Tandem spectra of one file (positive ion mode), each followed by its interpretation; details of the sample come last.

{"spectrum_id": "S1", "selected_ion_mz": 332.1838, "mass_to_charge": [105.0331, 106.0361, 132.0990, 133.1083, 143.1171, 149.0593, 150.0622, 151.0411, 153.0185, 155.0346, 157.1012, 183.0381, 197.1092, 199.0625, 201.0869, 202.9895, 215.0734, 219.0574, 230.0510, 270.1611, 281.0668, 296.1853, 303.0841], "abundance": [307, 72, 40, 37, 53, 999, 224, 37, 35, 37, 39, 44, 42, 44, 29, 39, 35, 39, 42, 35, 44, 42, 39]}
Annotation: Best ion formula, uncertain: C19H26NO4+. This scan alone may not settle the call. It comes off at 1.5 min.
Peaks: m/z 105.0331 C7H5O+; m/z 149.0593 C9H9O2+

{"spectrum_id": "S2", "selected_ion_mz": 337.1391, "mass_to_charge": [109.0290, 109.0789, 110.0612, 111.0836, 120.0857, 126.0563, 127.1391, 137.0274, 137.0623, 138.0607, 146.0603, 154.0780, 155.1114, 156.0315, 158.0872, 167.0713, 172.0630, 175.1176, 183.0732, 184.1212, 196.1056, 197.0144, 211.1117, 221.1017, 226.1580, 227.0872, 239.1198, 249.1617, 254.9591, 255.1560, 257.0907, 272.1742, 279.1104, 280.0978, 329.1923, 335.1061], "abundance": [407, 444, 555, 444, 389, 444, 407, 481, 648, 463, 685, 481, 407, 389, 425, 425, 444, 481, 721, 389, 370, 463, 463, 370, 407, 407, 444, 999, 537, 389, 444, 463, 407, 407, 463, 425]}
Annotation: Best ion formula, uncertain: C19H22NaO4+. Another ion of the same compound would help confirm this. It comes off at 0.8 min.

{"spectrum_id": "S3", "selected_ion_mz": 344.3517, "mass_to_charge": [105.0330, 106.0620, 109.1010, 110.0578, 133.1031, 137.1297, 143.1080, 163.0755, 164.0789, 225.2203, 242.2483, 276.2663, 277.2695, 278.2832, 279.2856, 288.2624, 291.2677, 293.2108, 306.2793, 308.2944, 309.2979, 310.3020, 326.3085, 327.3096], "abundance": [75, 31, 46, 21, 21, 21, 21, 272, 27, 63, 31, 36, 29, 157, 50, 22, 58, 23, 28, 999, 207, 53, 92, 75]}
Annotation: Best ion formula, uncertain: C21H46NO2+. This scan alone may not settle the call. Much of the strong signal is not assigned to this ion. It comes off at 5.2 min.

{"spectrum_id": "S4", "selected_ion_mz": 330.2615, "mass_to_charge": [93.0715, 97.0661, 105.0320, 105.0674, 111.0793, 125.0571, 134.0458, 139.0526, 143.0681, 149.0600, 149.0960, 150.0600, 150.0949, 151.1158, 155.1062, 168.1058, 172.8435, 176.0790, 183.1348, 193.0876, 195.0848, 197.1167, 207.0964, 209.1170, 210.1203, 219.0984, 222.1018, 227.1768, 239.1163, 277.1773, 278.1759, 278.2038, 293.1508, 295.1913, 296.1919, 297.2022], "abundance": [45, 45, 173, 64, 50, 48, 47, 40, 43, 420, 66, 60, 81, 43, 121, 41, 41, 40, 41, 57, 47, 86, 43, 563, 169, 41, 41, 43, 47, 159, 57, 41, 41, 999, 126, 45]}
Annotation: Best ion formula, uncertain: C18H36NO4+. This scan alone may not settle the call. Much of the strong signal is not assigned to this ion. It comes off at 3.8 min.

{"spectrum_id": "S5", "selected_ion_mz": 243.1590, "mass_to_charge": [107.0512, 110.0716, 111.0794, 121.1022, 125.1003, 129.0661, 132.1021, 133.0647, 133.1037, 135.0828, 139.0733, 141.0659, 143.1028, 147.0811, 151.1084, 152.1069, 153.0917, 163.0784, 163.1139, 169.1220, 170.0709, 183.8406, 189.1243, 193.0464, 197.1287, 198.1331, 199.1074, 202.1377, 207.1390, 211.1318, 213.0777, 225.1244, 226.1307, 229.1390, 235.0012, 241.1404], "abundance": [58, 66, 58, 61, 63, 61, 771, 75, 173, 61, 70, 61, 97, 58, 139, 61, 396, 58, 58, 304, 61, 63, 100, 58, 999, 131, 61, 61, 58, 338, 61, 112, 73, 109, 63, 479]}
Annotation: Best ion formula, uncertain: C13H23O4+. Another ion of the same compound would help confirm this. Much of the strong signal is not assigned to this ion. It comes off at 2.4 min.

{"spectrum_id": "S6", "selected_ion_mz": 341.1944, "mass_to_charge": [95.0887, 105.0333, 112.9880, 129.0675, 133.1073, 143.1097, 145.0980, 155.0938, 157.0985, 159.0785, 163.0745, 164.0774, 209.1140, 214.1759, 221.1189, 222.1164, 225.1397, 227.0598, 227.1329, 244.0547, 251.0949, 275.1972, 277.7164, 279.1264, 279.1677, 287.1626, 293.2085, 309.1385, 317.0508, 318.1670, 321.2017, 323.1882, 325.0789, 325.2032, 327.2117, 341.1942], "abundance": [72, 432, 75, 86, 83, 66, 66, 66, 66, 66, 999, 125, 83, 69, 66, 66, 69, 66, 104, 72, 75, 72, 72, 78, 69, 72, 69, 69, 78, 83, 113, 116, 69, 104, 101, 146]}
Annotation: C16H30NaO6+; most likely C16H30O6 as [M+Na]+. No structure assigned. Another ion of the same compound would help confirm this. It comes off at 4.1 min.
Peaks: m/z 105.0333 C7H5O+; m/z 112.9880 C4HO4+; m/z 163.0745 C10H11O2+; m/z 209.1140 C10H18NaO3+; m/z 341.1942 C16H30NaO6+ precursor

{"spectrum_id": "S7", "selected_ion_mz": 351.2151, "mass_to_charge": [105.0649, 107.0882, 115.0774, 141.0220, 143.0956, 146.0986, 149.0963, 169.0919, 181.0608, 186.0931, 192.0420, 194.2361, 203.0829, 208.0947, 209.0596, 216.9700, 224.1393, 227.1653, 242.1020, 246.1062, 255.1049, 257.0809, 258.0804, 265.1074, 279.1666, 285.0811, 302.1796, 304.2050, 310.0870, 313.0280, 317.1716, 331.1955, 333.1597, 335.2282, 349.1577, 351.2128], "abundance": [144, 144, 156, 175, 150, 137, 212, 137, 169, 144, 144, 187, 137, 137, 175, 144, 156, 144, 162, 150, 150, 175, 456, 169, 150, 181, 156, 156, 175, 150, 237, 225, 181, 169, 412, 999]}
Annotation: Best ion formula, uncertain: C20H31O5+. This scan alone may not settle the call. It comes off at 3.2 min.

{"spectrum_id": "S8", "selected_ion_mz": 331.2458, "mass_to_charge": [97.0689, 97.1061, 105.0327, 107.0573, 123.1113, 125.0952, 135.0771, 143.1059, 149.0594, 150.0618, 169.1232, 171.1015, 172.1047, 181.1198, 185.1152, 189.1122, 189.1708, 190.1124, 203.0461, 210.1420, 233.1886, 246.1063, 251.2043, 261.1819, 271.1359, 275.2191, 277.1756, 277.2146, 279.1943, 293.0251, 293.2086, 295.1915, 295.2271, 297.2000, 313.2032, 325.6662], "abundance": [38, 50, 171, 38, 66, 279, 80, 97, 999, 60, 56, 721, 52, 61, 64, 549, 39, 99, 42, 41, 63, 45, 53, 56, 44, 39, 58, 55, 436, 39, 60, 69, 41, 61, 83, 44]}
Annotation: [M+H]+ of C18H34O5; best candidate, uncertain: 9-(9-hydroxynonoxy)-9-oxononanoic acid, O=C(O)CCCCCCCC(=O)OCCCCCCCCCO. This scan alone may not settle the call. It comes off at 4.7 min.
Possible structures for C18H34O5 [M+H]+ (probability): 9-(9-hydroxynonoxy)-9-oxononanoic acid, O=C(O)CCCCCCCC(=O)OCCCCCCCCCO 0.58; something else 0.42
Peaks: m/z 105.0327 C7H5O+; m/z 125.0952 C8H13O+; m/z 143.1059 C8H15O2+; m/z 149.0594 C9H9O2+; m/z 169.1232 C10H17O2+; m/z 171.1015 C9H15O3+; m/z 181.1198 C11H17O2+; m/z 185.1152 C10H17O3+; m/z 189.1122 C9H17O4+; m/z 233.1886 C16H25O+; m/z 261.1819 C17H25O2+; m/z 277.2146 C18H29O2+; m/z 279.1943 C17H27O3+; m/z 295.2271 C18H31O3+

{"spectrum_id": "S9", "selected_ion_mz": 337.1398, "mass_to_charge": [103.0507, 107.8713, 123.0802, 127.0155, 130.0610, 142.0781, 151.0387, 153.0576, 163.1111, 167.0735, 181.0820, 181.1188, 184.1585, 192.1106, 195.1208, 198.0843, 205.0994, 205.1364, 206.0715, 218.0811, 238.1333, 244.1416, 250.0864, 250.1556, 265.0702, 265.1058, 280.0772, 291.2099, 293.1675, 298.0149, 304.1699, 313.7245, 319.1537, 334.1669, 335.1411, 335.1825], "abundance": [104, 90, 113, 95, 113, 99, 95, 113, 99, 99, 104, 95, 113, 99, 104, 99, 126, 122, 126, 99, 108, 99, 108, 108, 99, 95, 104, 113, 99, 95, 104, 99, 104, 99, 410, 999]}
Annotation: Best ion formula, uncertain: C19H22NaO4+. Another ion of the same compound would help confirm this. It comes off at 3.5 min.

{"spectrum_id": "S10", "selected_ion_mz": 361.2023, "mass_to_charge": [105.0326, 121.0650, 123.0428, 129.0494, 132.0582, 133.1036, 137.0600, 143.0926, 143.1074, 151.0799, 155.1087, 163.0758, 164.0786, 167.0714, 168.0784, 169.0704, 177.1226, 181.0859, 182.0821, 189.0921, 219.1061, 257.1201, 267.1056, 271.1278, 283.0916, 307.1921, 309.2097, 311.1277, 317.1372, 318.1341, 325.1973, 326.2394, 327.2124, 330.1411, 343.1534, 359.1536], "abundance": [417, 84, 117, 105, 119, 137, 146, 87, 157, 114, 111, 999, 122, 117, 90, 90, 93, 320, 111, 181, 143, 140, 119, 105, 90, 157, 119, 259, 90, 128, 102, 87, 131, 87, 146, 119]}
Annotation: Best ion formula, uncertain: C21H29O5+. It comes off at 3.3 min.
Peaks: m/z 105.0326 C7H5O+; m/z 121.0650 C8H9O+; m/z 123.0428 C7H7O2+; m/z 137.0600 C8H9O2+; m/z 143.1074 C8H15O2+; m/z 163.0758 C10H11O2+; m/z 181.0859 C10H13O3+; m/z 189.0921 C12H13O2+; m/z 307.1921 C18H27O4+; m/z 317.1372 C18H21O5+

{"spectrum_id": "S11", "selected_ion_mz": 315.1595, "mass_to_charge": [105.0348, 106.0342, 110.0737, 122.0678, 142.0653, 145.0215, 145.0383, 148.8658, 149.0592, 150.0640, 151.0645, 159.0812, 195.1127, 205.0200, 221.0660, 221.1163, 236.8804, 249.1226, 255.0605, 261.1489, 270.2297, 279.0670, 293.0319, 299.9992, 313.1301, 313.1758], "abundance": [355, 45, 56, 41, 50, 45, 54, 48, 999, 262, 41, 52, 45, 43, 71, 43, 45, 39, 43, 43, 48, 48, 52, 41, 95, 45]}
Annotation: Best ion formula, uncertain: C19H23O4+. This scan alone may not settle the call. It comes off at 1.6 min.
Possible structures for C19H22O4 [M+H]+ (probability): 2-(4-butoxyphenoxy)ethyl benzoate, CCCCOc1ccc(OCCOC(=O)c2ccccc2)cc1 0.09; 2-[1-(4-ethylphenoxy)ethoxy]ethyl benzoate, CCc1ccc(OC(C)OCCOC(=O)c2ccccc2)cc1 0.03; 2-[2-(1-phenylethoxy)ethoxy]ethyl benzoate, CC(OCCOCCOC(=O)c1ccccc1)c1ccccc1 0.03; something else 0.85
Peaks: m/z 105.0348 C7H5O+; m/z 149.0592 C9H9O2+; m/z 159.0812 C11H11O+; m/z 221.1163 C13H17O3+; m/z 261.1489 C16H21O3+

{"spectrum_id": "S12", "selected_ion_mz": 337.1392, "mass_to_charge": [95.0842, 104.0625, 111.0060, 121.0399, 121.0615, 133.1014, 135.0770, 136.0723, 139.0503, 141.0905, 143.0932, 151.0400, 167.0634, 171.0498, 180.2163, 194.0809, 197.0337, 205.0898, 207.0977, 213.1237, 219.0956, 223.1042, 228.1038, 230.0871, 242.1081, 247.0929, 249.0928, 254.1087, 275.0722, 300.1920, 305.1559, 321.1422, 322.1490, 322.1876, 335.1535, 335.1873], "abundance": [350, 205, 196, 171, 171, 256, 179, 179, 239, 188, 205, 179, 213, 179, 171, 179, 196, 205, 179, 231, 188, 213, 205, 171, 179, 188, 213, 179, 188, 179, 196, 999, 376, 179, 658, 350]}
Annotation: The ion is C19H22NaO4+. Another ion of the same compound would help confirm this. It comes off at 2.6 min.

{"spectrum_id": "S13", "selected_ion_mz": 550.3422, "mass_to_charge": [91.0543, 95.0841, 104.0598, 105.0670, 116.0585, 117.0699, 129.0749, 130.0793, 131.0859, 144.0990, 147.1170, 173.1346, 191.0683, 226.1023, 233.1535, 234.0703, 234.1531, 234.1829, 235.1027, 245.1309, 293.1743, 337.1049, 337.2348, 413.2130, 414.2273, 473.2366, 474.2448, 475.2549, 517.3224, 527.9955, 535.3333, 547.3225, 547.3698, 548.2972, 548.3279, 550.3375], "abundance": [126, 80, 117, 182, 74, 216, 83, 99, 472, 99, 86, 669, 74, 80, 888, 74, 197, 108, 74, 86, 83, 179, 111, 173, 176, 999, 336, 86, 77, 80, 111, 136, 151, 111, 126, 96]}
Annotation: Best ion formula, uncertain: C23H52NO13+. This spectrum alone may not be enough to confirm it. It comes off at 5.1 min.

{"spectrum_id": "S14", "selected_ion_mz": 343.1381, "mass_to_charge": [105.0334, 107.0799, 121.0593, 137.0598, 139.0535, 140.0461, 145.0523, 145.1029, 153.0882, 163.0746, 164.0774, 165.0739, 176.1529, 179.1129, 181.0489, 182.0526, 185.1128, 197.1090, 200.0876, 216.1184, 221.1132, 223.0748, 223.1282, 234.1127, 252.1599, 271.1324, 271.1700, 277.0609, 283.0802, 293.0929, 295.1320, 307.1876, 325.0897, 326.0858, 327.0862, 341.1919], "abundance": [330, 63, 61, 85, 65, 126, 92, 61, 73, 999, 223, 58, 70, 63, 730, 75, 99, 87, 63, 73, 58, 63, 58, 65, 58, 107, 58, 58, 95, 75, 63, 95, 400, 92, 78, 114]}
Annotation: Best ion formula, uncertain: C17H19N4O4+. This scan alone may not settle the call. It comes off at 2.9 min.
Peaks: m/z 105.0334 C7H5O+; m/z 107.0799 C3H11N2O2+; m/z 121.0593 C3H9N2O3+; m/z 137.0598 C8H9O2+; m/z 139.0535 C11H7+; m/z 163.0746 C10H11O2+; m/z 223.0748 C15H11O2+; m/z 234.1127 C13H16NO3+; m/z 283.0802 C14H11N4O3+

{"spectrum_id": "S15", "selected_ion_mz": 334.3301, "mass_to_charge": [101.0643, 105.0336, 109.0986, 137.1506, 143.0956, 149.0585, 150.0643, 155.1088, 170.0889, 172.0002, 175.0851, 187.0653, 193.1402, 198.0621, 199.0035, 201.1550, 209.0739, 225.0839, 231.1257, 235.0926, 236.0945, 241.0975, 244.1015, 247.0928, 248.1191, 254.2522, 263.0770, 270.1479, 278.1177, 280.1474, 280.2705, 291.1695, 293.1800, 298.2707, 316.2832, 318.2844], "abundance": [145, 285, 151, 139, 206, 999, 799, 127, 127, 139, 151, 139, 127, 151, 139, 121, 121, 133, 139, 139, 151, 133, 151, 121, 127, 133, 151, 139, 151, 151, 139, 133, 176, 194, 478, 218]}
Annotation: Best ion formula, uncertain: C19H44NO3+. Another ion of the same compound would help confirm this. Much of the strong signal is not assigned to this ion. It comes off at 4.7 min.

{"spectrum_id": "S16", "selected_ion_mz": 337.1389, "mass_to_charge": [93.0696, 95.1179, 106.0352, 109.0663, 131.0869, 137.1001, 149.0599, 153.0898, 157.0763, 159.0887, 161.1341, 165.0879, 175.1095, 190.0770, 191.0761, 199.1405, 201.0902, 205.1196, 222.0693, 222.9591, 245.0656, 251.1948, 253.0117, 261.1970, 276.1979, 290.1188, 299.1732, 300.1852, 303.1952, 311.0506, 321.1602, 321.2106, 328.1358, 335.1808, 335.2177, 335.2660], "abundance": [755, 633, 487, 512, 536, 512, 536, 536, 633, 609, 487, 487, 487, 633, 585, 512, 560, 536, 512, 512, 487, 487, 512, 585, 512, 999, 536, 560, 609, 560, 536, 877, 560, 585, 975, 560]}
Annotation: Best ion formula, uncertain: C19H22NaO4+. Another ion of the same compound would help confirm this. It comes off at 4.2 min.

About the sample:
Organism or sample type: Homo sapiens
Instrument: maXis
Study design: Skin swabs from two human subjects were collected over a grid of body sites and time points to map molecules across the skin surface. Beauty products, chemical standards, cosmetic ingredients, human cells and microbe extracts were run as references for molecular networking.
Material: skin swab
Study: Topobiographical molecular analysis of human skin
